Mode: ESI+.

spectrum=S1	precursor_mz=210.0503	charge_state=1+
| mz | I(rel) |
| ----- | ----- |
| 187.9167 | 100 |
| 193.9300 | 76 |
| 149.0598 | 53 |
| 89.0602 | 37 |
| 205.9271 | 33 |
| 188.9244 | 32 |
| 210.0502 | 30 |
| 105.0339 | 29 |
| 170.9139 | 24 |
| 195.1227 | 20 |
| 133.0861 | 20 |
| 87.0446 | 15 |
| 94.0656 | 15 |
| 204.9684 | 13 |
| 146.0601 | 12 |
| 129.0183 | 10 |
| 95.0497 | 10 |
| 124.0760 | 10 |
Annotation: Low-mass fragments fit 129.0183 C5H5O4+, 89.0602 C4H9O2+, 87.0446 C4H7O2+. Commonly read as 89.0602 (polyethylene glycol unit), though other structures fit. It comes off at 0.5 min.

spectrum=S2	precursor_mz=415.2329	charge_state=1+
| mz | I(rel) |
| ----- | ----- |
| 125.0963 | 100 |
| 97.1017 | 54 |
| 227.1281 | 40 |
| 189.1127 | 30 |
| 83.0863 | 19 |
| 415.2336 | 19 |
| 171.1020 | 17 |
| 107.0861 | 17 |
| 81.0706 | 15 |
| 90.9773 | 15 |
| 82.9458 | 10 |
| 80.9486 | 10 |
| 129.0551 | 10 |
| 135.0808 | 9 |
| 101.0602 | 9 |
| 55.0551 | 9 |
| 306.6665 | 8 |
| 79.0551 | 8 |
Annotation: Best ion formula, uncertain: C21H35O8+. Estimated probability 0.67. It comes off at 4.0 min.
Assigned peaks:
- 55.0551 C4H7+
- 79.0551 C6H7+
- 81.0706 C6H9+
- 83.0863 C6H11+
- 97.1017 C7H13+
- 101.0602 C5H9O2+
- 107.0861 C8H11+
- 125.0963 C8H13O+
- 129.0551 C6H9O3+
- 135.0808 C9H11O+
- 171.1020 C9H15O3+
- 189.1127 C9H17O4+
- 227.1281 C12H19O4+
- 415.2336 C21H35O8+ precursor

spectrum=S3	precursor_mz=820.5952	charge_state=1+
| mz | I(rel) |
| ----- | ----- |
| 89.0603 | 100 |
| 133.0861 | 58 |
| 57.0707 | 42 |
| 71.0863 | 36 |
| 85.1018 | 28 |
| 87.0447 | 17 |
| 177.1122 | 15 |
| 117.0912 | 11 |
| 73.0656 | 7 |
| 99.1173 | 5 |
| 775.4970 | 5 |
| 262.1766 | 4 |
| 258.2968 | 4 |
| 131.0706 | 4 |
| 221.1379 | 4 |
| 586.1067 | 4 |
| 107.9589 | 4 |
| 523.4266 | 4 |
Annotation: Low-mass fragments fit 133.0861 C6H13O3+, 117.0912 C6H13O2+, 89.0603 C4H9O2+, 87.0447 C4H7O2+, 85.1018 C6H13+. Commonly read as 133.0861 (polyethylene glycol unit), 89.0603 (polyethylene glycol unit), though other structures fit. It comes off at 5.6 min.

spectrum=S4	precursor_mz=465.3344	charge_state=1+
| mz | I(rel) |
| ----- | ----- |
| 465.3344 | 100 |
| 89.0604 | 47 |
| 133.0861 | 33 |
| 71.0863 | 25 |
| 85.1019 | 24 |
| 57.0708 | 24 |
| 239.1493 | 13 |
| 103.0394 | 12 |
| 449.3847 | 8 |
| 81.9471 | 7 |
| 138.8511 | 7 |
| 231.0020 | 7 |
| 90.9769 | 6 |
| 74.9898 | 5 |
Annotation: Low-mass fragments fit 133.0861 C6H13O3+, 103.0394 C4H7O3+, 89.0604 C4H9O2+, 85.1019 C6H13+. Commonly read as 133.0861 (polyethylene glycol unit), 89.0604 (polyethylene glycol unit), though other structures fit. It comes off at 6.5 min.

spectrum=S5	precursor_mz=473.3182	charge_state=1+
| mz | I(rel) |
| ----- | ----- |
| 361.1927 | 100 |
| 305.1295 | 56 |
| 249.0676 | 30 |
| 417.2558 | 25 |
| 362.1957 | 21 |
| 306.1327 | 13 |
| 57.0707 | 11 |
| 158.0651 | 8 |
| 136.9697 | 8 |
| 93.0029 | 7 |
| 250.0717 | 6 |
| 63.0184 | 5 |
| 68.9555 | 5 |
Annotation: C29H46O3P+; most likely C29H45O3P as [M+H]+. No structure assigned. It comes off at 7.5 min.

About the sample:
Sample origin: Homo sapiens
Instrument: Q Exactive
Study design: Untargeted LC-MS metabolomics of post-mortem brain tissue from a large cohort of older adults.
Run details: material: brain tissue
Study: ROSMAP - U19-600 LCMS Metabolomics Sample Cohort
Keywords: brain
Repository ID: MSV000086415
